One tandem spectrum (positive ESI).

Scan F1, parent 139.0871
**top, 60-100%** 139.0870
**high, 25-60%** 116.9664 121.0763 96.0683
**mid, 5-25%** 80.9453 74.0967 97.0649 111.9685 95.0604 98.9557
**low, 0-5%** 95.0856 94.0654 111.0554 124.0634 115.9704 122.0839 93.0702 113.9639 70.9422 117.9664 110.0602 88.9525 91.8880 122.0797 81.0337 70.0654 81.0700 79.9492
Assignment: Best ion formula, uncertain: C7H11N2O+. Elutes at 1.0 min.

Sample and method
Species: Homo sapiens
MS platform: Q Exactive
Study design: Untargeted metabolomics of human blood plasma, serum and stool samples from a multi-site research program.
Title: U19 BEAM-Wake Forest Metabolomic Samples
